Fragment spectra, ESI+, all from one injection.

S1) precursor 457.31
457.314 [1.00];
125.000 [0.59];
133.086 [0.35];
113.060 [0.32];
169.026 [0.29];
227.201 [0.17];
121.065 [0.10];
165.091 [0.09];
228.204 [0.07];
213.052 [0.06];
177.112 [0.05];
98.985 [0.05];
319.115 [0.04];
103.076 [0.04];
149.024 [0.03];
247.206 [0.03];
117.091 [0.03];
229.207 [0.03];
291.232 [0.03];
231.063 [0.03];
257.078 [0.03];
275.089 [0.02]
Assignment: Small ions: 121.065 C8H9O+, 117.091 C6H13O2+, 113.060 C6H9O2+, 103.076 C5H11O2+. RT = 28.9 min

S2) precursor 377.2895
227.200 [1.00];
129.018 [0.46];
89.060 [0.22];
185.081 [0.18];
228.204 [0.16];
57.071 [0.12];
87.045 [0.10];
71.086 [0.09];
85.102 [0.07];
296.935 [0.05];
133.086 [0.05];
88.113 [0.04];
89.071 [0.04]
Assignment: Small ions: 89.060 C4H9O2+, 87.045 C4H7O2+, 85.102 C6H13+, 71.086 C5H11+, 57.071 C4H9+. Often a marker: 89.060 (polyethylene glycol unit); isomers are possible. RT = 28.9 min

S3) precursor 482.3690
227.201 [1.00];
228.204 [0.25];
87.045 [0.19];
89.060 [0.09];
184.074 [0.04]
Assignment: Small ions: 89.060 C4H9O2+, 87.045 C4H7O2+. RT = 28.9 min

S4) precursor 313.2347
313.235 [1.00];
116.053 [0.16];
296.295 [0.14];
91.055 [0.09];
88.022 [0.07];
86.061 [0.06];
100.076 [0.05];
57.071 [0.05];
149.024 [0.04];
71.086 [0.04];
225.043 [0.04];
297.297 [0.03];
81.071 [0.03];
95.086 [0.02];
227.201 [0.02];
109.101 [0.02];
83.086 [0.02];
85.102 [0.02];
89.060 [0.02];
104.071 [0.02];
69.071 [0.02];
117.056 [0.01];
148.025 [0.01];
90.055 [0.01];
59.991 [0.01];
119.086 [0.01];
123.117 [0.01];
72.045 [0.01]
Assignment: Small ions: 109.101 C8H13+, 104.071 C4H10NO2+, 100.076 C5H10NO+, 95.086 C7H11+, 91.055 C7H7+, 90.055 C3H8NO2+, 89.060 C4H9O2+, 86.061 C4H8NO+, 85.102 C6H13+, 83.086 C6H11+, 81.071 C6H9+, 71.086 C5H11+, 69.071 C5H9+. Often a marker: 91.055 (benzyl or tropylium); isomers are possible. RT = 28.9 min

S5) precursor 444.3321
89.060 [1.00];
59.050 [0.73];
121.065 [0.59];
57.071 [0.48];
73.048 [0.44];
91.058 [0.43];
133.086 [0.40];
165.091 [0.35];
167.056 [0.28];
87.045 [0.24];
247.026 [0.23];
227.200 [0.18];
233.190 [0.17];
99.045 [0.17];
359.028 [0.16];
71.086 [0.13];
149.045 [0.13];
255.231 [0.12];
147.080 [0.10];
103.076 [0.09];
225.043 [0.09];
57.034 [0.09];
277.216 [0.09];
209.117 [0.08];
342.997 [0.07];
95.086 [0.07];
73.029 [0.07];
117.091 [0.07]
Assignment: Small ions: 121.065 C8H9O+, 117.091 C6H13O2+, 103.076 C5H11O2+, 99.045 C5H7O2+, 95.086 C7H11+, 89.060 C4H9O2+, 87.045 C4H7O2+, 73.029 C3H5O2+, 71.086 C5H11+, 59.050 C3H7O+, 57.071 C4H9+. Often a marker: 89.060 (polyethylene glycol unit); isomers are possible. RT = 28.9 min

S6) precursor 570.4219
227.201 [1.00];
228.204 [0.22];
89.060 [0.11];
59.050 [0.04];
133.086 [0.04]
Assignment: Small ions: 89.060 C4H9O2+. RT = 29.0 min

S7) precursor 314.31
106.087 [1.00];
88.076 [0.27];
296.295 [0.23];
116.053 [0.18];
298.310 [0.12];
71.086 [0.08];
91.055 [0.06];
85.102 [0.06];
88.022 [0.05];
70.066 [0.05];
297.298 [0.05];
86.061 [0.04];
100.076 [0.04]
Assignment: Small ions: 106.087 C4H12NO2+, 91.055 C7H7+, 88.076 C4H10NO+, 85.102 C6H13+, 71.086 C5H11+, 70.066 C4H8N+. RT = 29.0 min

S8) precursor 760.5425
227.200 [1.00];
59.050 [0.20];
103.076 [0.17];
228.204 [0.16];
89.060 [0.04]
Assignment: Small ions: 103.076 C5H11O2+, 59.050 C3H7O+. RT = 29.0 min

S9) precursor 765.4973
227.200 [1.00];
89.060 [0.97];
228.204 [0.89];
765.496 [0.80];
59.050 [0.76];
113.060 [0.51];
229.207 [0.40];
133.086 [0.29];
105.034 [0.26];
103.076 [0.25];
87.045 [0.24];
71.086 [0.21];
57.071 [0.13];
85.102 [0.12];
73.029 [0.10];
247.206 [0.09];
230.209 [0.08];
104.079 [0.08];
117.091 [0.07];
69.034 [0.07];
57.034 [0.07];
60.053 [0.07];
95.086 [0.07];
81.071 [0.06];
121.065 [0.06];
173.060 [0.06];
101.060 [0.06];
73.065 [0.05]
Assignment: Small ions: 117.091 C6H13O2+, 113.060 C6H9O2+, 103.076 C5H11O2+, 101.060 C5H9O2+, 95.086 C7H11+, 89.060 C4H9O2+, 87.045 C4H7O2+, 85.102 C6H13+, 81.071 C6H9+, 73.065 C4H9O+, 73.029 C3H5O2+, 71.086 C5H11+, 69.034 C4H5O+, 59.050 C3H7O+, 57.071 C4H9+. Often a marker: 89.060 (polyethylene glycol unit); isomers are possible. RT = 29.0 min

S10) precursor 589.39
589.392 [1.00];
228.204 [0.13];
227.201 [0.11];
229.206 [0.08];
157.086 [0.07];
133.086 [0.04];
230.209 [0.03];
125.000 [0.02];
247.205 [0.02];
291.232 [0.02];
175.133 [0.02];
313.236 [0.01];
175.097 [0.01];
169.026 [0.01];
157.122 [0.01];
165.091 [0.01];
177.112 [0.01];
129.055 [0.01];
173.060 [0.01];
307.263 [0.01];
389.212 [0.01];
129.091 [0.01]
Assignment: Small ions: 169.026 C6H5N2O4+, 129.055 C6H9O3+. RT = 29.0 min

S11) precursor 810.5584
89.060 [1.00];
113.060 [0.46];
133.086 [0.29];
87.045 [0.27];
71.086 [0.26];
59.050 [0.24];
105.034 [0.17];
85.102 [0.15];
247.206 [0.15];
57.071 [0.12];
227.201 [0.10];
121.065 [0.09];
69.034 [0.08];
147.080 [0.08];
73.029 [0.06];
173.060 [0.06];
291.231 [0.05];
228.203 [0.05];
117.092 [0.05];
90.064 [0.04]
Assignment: Small ions: 121.065 C8H9O+, 113.060 C6H9O2+, 89.060 C4H9O2+, 87.045 C4H7O2+, 85.102 C6H13+, 73.029 C3H5O2+, 71.086 C5H11+, 69.034 C4H5O+, 59.050 C3H7O+, 57.071 C4H9+. Often a marker: 89.060 (polyethylene glycol unit); isomers are possible. RT = 29.0 min

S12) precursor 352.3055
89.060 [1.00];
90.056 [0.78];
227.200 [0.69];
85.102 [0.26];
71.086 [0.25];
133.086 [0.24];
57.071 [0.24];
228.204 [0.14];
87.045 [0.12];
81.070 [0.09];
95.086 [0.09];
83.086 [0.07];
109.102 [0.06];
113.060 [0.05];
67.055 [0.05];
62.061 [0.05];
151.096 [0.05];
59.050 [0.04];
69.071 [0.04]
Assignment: Small ions: 113.060 C6H9O2+, 109.102 C8H13+, 95.086 C7H11+, 90.056 C3H8NO2+, 89.060 C4H9O2+, 87.045 C4H7O2+, 85.102 C6H13+, 83.086 C6H11+, 81.070 C6H9+, 71.086 C5H11+, 67.055 C5H7+, 62.061 C2H8NO+, 57.071 C4H9+. Often a marker: 89.060 (polyethylene glycol unit); isomers are possible. RT = 29.0 min

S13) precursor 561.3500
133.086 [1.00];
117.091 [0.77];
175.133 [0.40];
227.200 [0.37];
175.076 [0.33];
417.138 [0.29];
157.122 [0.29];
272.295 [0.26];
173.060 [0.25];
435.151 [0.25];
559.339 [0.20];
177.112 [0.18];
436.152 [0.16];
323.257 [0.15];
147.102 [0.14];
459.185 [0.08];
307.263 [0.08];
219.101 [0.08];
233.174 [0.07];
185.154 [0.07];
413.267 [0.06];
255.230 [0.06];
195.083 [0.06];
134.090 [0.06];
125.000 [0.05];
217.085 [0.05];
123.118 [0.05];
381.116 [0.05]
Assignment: Small ions: 147.102 C7H15O3+, 117.091 C6H13O2+. RT = 29.1 min

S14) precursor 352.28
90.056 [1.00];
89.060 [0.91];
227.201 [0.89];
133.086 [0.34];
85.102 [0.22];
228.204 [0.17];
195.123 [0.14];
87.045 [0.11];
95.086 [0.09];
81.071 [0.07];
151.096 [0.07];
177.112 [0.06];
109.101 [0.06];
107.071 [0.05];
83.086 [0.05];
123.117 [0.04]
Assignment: Small ions: 109.101 C8H13+, 107.071 C4H11O3+, 95.086 C7H11+, 90.056 C3H8NO2+, 89.060 C4H9O2+, 87.045 C4H7O2+, 85.102 C6H13+, 81.071 C6H9+. Often a marker: 89.060 (polyethylene glycol unit); isomers are possible. RT = 29.1 min

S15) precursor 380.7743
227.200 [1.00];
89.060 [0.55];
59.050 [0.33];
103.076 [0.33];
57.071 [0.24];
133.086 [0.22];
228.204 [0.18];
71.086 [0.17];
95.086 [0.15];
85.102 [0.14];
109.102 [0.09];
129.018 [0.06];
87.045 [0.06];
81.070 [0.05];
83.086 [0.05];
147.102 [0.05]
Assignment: Small ions: 109.102 C8H13+, 103.076 C5H11O2+, 95.086 C7H11+, 89.060 C4H9O2+, 87.045 C4H7O2+, 85.102 C6H13+, 83.086 C6H11+, 81.070 C6H9+, 71.086 C5H11+, 59.050 C3H7O+, 57.071 C4H9+. Often a marker: 89.060 (polyethylene glycol unit); isomers are possible. RT = 29.1 min

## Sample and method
Organism or sample type: Theonella swinhoei
MS platform: Q Exactive
Preparation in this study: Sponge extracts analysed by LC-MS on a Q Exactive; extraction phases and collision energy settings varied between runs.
Study: Theonella swinhoei (white chemotype)
